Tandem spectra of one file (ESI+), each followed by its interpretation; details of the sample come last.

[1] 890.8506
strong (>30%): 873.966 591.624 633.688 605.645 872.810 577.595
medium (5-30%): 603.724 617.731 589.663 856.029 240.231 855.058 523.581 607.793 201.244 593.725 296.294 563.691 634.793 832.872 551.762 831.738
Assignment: Ion formula probably C57H112NO5+. Observed at 4412 s.

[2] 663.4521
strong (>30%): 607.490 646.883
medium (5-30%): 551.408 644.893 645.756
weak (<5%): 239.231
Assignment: The ion is C42H64O4P+. This scan alone may not settle the call. Observed at 4434 s.

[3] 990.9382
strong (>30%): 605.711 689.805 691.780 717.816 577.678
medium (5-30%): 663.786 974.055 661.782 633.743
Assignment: Ion formula probably C63H124NO6+. This scan alone may not settle the call. Observed at 4455 s.

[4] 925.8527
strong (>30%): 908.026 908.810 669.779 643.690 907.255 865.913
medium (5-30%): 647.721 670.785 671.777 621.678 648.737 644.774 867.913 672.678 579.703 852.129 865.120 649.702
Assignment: Ion formula probably C59H114NaO5+. Another ion of the same compound would help confirm this. Observed at 4468 s.

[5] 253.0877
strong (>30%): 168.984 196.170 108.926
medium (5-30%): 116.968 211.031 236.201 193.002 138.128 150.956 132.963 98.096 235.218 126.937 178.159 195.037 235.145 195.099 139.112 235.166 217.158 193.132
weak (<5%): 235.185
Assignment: By mass alone: 139.112 C9H15O+. Observed at 4476 s.

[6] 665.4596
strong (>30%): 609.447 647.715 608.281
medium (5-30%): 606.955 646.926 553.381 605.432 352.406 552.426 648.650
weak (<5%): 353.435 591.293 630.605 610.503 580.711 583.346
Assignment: Ion formula probably C42H64O4P+. The selected precursor is its M+2 isotope peak. Observed at 4698 s.

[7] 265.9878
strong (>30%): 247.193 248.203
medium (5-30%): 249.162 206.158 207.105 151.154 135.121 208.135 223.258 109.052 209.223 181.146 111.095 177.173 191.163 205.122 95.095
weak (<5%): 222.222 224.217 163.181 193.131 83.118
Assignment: Reads as inorganic or metal-containing ion. This scan alone may not settle the call. (p = 0.78). Observed at 4809 s.

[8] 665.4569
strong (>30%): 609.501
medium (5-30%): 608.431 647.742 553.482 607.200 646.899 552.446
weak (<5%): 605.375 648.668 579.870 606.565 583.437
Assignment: Ion formula probably C42H64O4P+. The selected precursor is its M+2 isotope peak. Observed at 4825 s.

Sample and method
Species: Homo sapiens
MS platform: LTQ Orbitrap Velos
Method: lipidomics, positive mode
Time: 0 hours
Treatment: MERS-CoV expressing RFP infection
Material: Calu-3 2B4 cells
Title: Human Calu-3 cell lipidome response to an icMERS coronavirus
